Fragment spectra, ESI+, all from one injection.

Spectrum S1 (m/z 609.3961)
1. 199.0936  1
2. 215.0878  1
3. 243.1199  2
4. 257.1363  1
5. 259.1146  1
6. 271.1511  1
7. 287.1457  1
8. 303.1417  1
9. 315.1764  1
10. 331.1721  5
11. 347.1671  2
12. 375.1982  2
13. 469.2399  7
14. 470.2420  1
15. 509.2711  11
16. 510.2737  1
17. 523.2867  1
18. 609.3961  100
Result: Ion C32H58NaO9+, likely [M+Na]+ of C32H58O9; structure open. This ion alone may not settle the call. It comes off at 9.3 min.
Peak assignments: 609.3961 C32H58NaO9+ precursor | 523.2867 C26H44NaO9+ | 509.2711 C25H42NaO9+ | 469.2399 C22H38NaO9+ | 375.1982 C16H32NaO8+ | 347.1671 C14H28NaO8+ | 331.1721 C14H28NaO7+ | 315.1764 C14H28NaO6+ | 303.1417 C12H24NaO7+ | 287.1457 C12H24NaO6+ | 271.1511 C12H24NaO5+ | 259.1146 C10H20NaO6+ | 257.1363 C11H22NaO5+ | 243.1199 C10H20NaO5+ | 215.0878 C8H16NaO5+ | 199.0936 C8H16NaO4+

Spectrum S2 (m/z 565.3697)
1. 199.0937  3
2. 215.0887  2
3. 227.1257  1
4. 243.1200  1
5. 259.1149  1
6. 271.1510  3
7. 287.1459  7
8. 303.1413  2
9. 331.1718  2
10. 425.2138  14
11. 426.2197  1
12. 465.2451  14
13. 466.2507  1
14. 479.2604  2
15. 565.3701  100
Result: Ion C30H54NaO8+, likely [M+Na]+ of C30H54O8; structure open. This ion alone may not settle the call. It comes off at 9.4 min.
Peak assignments: 565.3701 C30H54NaO8+ precursor | 479.2604 C24H40NaO8+ | 465.2451 C23H38NaO8+ | 425.2138 C20H34NaO8+ | 331.1718 C14H28NaO7+ | 303.1413 C12H24NaO7+ | 287.1459 C12H24NaO6+ | 271.1510 C12H24NaO5+ | 259.1149 C10H20NaO6+ | 243.1200 C10H20NaO5+ | 227.1257 C10H20NaO4+ | 215.0887 C8H16NaO5+ | 199.0937 C8H16NaO4+

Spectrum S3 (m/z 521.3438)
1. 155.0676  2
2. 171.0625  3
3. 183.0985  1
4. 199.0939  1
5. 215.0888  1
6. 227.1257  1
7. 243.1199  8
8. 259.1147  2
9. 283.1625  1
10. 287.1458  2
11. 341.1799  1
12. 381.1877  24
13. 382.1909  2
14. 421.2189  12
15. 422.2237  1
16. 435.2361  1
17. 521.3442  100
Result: Tentatively CCCCCCCCCCc1ccc(OCCOCCOCCOCCOCCOCCO)cc1 or a related isomer (C28H50O7, [M+Na]+). This ion alone may not settle the call. It comes off at 9.4 min.
Peak assignments: 521.3442 C28H50NaO7+ precursor | 435.2361 C22H36NaO7+ | 421.2189 C21H34NaO7+ | 381.1877 C18H30NaO7+ | 287.1458 C12H24NaO6+ | 259.1147 C10H20NaO6+ | 243.1199 C10H20NaO5+ | 227.1257 C10H20NaO4+ | 215.0888 C8H16NaO5+ | 199.0939 C8H16NaO4+ | 171.0625 C6H12NaO4+ | 155.0676 C6H12NaO3+

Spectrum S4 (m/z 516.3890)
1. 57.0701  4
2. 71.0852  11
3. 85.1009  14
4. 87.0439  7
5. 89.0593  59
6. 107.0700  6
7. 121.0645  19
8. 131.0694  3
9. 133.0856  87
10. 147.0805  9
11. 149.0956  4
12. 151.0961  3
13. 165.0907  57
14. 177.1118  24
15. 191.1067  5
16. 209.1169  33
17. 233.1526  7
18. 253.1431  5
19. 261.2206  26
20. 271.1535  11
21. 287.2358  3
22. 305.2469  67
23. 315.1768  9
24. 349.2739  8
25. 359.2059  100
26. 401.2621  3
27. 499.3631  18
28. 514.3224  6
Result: Tentatively CCCCCCCCCCc1ccc(OCCOCCOCCOCCOCCOCCO)cc1 or a related isomer (C28H50O7, [M+NH4]+). It comes off at 9.4 min.
Ranked candidates for C28H50O7 [M+NH4]+: CCCCCCCCCCc1ccc(OCCOCCOCCOCCOCCOCCO)cc1, p=0.30 | CCCCCCCC(C)(C)c1ccc(OCCOCCOCCOCCOCCOCCO)cc1 (in silico), p=0.03 | other, p=0.67
Peak assignments: 499.3631 C28H51O7+ | 359.2059 C18H31O7+ | 271.1535 C14H23O5+ | 261.2206 C18H29O+ | 253.1431 C14H21O4+ | 233.1526 C15H21O2+ | 209.1169 C12H17O3+ | 191.1067 C12H15O2+ | 165.0907 C10H13O2+ | 147.0805 C10H11O+ | 121.0645 C8H9O+ | 107.0700 C4H11O3+ | 87.0439 C4H7O2+ | 85.1009 C6H13+ | 71.0852 C5H11+ | 57.0701 C4H9+

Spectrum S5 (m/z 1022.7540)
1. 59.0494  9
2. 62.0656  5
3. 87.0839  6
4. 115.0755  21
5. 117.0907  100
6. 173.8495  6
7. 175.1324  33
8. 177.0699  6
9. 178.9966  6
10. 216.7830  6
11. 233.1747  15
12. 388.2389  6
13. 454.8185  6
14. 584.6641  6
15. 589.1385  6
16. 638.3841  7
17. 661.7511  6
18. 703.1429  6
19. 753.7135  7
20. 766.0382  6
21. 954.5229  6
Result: [M+NH4]+ of C51H104O18, probably CC(O)COC(C)COC(C)COC(C)COC(C)COC(C)COC(C)COC(C)COC(C)COC(C)COC(C)COC(C)COC(C)COC(C)COC(C)COC(C)COC(C)CO. It comes off at 9.4 min.
Ranked candidates for C51H104O18 [M+NH4]+: CC(O)COC(C)COC(C)COC(C)COC(C)COC(C)COC(C)COC(C)COC(C)COC(C)COC(C)COC(C)COC(C)COC(C)COC(C)COC(C)COC(C)CO, p=0.70 | other, p=0.30
Peak assignments: 233.1747 C12H25O4+ | 177.0699 C14H9+ | 175.1324 C9H19O3+ | 117.0907 C6H13O2+ | 115.0755 C6H11O2+ | 59.0494 C3H7O+

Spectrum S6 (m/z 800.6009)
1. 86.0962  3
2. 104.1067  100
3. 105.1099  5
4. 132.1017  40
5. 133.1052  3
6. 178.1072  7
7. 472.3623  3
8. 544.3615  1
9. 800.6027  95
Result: Tentative composition C48H82NO8+. It comes off at 9.5 min.
Peak assignments: 800.6027 C48H82NO8+ precursor | 178.1072 C7H16NO4+ | 132.1017 C6H14NO2+ | 104.1067 C5H14NO+

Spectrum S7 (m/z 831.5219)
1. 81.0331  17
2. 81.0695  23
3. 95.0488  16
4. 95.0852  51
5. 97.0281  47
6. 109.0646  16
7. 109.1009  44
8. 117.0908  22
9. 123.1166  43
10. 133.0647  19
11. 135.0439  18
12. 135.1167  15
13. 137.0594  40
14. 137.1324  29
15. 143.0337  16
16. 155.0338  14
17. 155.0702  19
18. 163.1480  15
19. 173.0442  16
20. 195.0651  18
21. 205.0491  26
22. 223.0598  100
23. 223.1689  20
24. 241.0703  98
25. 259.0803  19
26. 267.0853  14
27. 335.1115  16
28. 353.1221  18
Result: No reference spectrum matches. No formula scored well. Small ions: 163.1480 C12H19+, 155.0702 C8H11O3+, 155.0338 C7H7O4+, 137.1324 C10H17+, 135.1167 C10H15+, 123.1166 C9H15+, 117.0908 C6H13O2+, 109.1009 C8H13+, 109.0646 C7H9O+, 95.0852 C7H11+, 81.0695 C6H9+. It comes off at 9.5 min.

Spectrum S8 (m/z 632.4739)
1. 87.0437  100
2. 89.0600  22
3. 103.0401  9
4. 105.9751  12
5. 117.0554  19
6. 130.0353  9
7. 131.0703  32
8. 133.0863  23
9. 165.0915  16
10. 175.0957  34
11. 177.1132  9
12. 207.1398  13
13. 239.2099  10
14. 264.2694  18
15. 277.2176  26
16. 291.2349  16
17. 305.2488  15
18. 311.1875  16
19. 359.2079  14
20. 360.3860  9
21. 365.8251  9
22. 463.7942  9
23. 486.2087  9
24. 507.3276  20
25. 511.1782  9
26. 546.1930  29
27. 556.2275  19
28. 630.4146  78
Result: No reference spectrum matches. No formula scored well. Small ions: 165.0915 C10H13O2+, 131.0703 C6H11O3+, 89.0600 C4H9O2+, 87.0437 C4H7O2+. It comes off at 9.5 min.

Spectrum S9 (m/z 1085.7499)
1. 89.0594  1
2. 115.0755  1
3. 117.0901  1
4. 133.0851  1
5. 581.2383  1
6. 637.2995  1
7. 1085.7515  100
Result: Ion C54H110NaO19+, likely [M+Na]+ of C54H110O19; structure open. Class: Organooxygen compounds. This ion alone may not settle the call. It comes off at 9.6 min.
Peak assignments: 1085.7515 C54H110NaO19+ precursor | 117.0901 C6H13O2+ | 115.0755 C6H11O2+ | 89.0594 C4H9O2+

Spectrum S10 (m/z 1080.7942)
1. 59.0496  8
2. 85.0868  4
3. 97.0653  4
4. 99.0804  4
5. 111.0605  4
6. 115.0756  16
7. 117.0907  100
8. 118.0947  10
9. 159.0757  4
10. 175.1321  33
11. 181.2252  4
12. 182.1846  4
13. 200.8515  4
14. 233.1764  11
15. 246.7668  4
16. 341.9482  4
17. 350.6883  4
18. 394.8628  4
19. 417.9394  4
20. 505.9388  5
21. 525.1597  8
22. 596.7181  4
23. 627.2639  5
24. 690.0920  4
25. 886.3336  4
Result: Ion C54H114NO19+, likely [M+NH4]+ of C54H110O19; structure open. It comes off at 9.6 min.
Ranked candidates for C54H110O19 [M+NH4]+: CC(O)COC(C)COC(C)COC(C)COC(C)COC(C)COC(C)COC(C)COC(C)COC(C)COC(C)COC(C)COC(C)COC(C)COC(C)COC(C)COC(C)COC(C)CO, p=0.45 | other, p=0.55
Peak assignments: 233.1764 C15H23NO+• | 175.1321 C9H19O3+ | 117.0907 C6H13O2+ | 115.0756 C6H11O2+ | 99.0804 C6H11O+ | 97.0653 C6H9O+ | 59.0496 C3H7O+

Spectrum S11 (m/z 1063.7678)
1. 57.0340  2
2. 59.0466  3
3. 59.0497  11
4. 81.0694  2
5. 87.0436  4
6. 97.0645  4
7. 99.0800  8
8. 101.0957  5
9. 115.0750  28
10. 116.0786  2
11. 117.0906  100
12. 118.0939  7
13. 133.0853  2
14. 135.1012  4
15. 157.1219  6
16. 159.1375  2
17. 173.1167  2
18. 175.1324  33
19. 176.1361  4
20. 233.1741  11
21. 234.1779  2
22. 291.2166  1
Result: Tentatively CC(O)COC(C)COC(C)COC(C)COC(C)COC(C)COC(C)COC(C)COC(C)COC(C)COC(C)COC(C)COC(C)COC(C)COC(C)COC(C)COC(C)COC(C)CO (C54H110O19, [M+H]+). Class: Organooxygen compounds. It comes off at 9.6 min.
Ranked candidates for C54H110O19 [M+H]+: CC(O)COC(C)COC(C)COC(C)COC(C)COC(C)COC(C)COC(C)COC(C)COC(C)COC(C)COC(C)COC(C)COC(C)COC(C)COC(C)COC(C)COC(C)CO, p=0.52 | other, p=0.48
Peak assignments: 233.1741 C12H25O4+ | 175.1324 C9H19O3+ | 157.1219 C9H17O2+ | 117.0906 C6H13O2+ | 115.0750 C6H11O2+ | 101.0957 C6H13O+ | 99.0800 C6H11O+ | 59.0497 C3H7O+

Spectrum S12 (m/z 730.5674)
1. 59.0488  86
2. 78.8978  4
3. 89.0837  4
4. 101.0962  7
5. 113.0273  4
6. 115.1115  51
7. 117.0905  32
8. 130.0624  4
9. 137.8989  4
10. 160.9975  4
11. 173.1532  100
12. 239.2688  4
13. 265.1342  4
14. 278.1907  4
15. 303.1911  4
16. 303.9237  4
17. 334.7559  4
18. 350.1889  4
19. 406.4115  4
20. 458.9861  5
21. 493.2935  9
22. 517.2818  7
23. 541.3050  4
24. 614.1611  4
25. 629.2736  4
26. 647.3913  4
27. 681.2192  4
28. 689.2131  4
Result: Ion C37H80NO12+, likely [M+NH4]+ of C37H76O12; structure open. Class: Organooxygen compounds. It comes off at 9.6 min.
Ranked candidates for C37H76O12 [M+NH4]+: CCCCOCC(C)OCC(C)OCC(C)OCC(C)OCC(C)OCC(C)OCC(C)OCC(C)OCC(C)OCC(C)OCC(C)O, p=0.35 | CCCCOC(C)COC(C)COC(C)COC(C)COC(C)COC(C)COC(C)COC(C)COC(C)COC(C)COC(C)CO, p=0.20 | CCCCOCCCOCCCOCCCOCCCOCCCOCCCOCCCOCCCOCCCOCCCOCCCO, p=0.03 | other, p=0.42
Peak assignments: 278.1907 C20H24N+ | 173.1532 C10H21O2+ | 117.0905 C6H13O2+ | 115.1115 C7H15O+ | 101.0962 C6H13O+ | 59.0488 C3H7O+

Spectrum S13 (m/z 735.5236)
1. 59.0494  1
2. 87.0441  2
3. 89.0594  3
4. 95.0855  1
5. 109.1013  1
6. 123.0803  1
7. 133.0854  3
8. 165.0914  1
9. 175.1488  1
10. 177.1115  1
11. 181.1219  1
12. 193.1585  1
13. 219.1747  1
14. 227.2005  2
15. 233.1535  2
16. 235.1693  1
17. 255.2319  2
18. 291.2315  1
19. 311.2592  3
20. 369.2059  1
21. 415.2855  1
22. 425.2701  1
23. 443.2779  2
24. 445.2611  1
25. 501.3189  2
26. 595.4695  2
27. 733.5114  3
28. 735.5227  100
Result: Ion C37H76NaO12+, likely [M+Na]+ of C37H76O12; structure open. Class: Organooxygen compounds. This ion alone may not settle the call. It comes off at 9.6 min.
Peak assignments: 735.5227 C37H76NaO12+ precursor | 311.2592 C19H35O3+ | 291.2315 C19H31O2+ | 255.2319 C16H31O2+ | 235.1693 C15H23O2+ | 233.1535 C15H21O2+ | 227.2005 C14H27O2+ | 219.1747 C15H23O+ | 193.1585 C13H21O+ | 181.1219 C11H17O2+ | 177.1115 C8H17O4+ | 165.0914 C10H13O2+ | 123.0803 C8H11O+ | 109.1013 C8H13+ | 95.0855 C7H11+ | 89.0594 C4H9O2+ | 87.0441 C4H7O2+ | 59.0494 C3H7O+

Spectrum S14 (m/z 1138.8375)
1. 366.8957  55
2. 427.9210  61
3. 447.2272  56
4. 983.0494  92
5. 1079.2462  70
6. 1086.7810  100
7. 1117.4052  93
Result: Tentative composition C57H120NO20+. A better scan would help confirm this. Some main peaks are unassigned, so the spectrum may be mixed. It comes off at 9.7 min.

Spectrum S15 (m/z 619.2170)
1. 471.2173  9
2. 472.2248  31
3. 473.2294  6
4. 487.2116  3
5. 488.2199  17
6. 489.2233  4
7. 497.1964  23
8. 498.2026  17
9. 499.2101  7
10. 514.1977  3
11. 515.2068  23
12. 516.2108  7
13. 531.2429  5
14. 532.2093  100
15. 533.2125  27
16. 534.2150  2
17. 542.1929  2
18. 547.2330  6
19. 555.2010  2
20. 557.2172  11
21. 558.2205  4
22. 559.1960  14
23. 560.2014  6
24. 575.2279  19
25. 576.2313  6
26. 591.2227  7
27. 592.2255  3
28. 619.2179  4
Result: Tentative composition C35H31N4O7+. It comes off at 9.7 min.
Peak assignments: 619.2179 C35H31N4O7+ precursor | 591.2227 C34H31N4O6+ | 575.2279 C34H31N4O5+ | 559.1960 C33H27N4O5+ | 557.2172 C34H29N4O4+ | 547.2330 C33H31N4O4+ | 498.2026 C29H28N3O5+ | 488.2199 C33H30NO3+

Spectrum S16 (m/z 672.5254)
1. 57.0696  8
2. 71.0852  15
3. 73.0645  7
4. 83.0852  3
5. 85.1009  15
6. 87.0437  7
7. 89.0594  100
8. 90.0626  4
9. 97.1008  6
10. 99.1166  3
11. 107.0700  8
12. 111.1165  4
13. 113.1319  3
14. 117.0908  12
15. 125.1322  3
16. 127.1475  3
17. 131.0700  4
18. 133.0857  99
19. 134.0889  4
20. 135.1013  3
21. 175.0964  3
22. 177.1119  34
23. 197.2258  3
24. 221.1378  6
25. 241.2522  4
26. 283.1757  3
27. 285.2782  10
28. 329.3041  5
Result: Tentatively CCCCCCCCCCCCCCOCCOCCOCCOCCOCCOCCOCCOCCOCCOCCO or a related isomer (C34H70O11, [M+NH4]+). It comes off at 9.8 min.
Ranked candidates for C34H70O11 [M+NH4]+: CCCCCCCCCCCCCCOCCOCCOCCOCCOCCOCCOCCOCCOCCOCCO, p=0.58 | other, p=0.42
Peak assignments: 329.3041 C20H41O3+ | 285.2782 C18H37O2+ | 221.1378 C10H21O5+ | 177.1119 C8H17O4+ | 117.0908 C6H13O2+ | 111.1165 C8H15+ | 107.0700 C4H11O3+ | 97.1008 C7H13+ | 89.0594 C4H9O2+ | 87.0437 C4H7O2+ | 85.1009 C6H13+ | 73.0645 C4H9O+ | 71.0852 C5H11+ | 57.0696 C4H9+

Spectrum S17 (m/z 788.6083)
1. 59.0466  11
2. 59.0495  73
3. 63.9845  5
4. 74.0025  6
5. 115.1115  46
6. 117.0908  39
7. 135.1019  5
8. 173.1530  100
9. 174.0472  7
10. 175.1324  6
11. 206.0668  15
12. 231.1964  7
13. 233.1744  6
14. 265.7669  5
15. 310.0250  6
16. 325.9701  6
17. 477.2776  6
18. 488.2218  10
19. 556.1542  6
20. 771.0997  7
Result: Ion C40H86NO13+, likely [M+NH4]+ of C40H82O13; structure open. Class: Organooxygen compounds. It comes off at 9.8 min.
Ranked candidates for C40H82O13 [M+NH4]+: CCCCOCC(C)OCC(C)OCC(C)OCC(C)OCC(C)OCC(C)OCC(C)OCC(C)OCC(C)OCC(C)OCC(C)OCC(C)O, p=0.34 | CCCCOC(C)COC(C)COC(C)COC(C)COC(C)COC(C)COC(C)COC(C)COC(C)COC(C)COC(C)COC(C)CO, p=0.30 | other, p=0.36
Peak assignments: 233.1744 C12H25O4+ | 175.1324 C9H19O3+ | 173.1530 C10H21O2+ | 135.1019 C6H15O3+ | 117.0908 C6H13O2+ | 115.1115 C7H15O+ | 59.0495 C3H7O+

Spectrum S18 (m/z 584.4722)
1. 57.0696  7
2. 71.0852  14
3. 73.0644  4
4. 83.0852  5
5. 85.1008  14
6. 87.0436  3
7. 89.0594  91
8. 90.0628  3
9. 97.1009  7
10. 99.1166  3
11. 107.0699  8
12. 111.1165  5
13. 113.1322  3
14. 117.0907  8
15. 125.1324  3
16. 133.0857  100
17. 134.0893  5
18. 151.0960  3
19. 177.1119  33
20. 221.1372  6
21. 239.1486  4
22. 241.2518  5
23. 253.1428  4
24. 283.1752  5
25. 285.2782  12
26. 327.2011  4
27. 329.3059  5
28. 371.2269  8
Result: Tentatively CCCCCCCCCCCCCCOCCOCCOCCOCCOCCOCCOCCOCCO or a related isomer (C30H62O9, [M+NH4]+). Class: Organooxygen compounds. It comes off at 9.8 min.
Ranked candidates for C30H62O9 [M+NH4]+: CCCCCCCCCCCCCCOCCOCCOCCOCCOCCOCCOCCOCCO, p=0.63 | other, p=0.37
Peak assignments: 371.2269 C16H35O9+ | 285.2782 C18H37O2+ | 283.1752 C12H27O7+ | 253.1428 C14H21O4+ | 241.2518 C16H33O+ | 221.1372 C10H21O5+ | 177.1119 C8H17O4+ | 117.0907 C6H13O2+ | 111.1165 C8H15+ | 107.0699 C4H11O3+ | 97.1009 C7H13+ | 89.0594 C4H9O2+ | 85.1008 C6H13+ | 83.0852 C6H11+ | 73.0644 C4H9O+ | 71.0852 C5H11+ | 57.0696 C4H9+

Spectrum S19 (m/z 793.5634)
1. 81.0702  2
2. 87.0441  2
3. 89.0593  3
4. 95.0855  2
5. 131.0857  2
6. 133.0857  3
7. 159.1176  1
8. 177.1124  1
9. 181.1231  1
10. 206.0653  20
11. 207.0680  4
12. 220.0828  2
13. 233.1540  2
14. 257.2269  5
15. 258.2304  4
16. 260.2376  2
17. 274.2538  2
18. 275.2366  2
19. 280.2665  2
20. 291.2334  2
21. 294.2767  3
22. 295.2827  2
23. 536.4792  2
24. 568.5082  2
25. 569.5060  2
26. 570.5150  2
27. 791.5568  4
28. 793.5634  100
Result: Tentative composition C40H82NaO13+. This ion alone may not settle the call. It comes off at 9.8 min.

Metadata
Organism: Ostreopsis
Instrument: LTQ Orbitrap Elite
Preparation in this study: Culture supernatant extracted by solid phase extraction on PPL at pH 2 or pH 8, eluted with methanol; LC-MS/MS on LTQ Orbitrap Elite, HCD 25 fragmentation in some runs.
Method: HCD 25 fragmentation
Material: culture supernatant
Extract: PPL solid phase extraction at pH 8
Project: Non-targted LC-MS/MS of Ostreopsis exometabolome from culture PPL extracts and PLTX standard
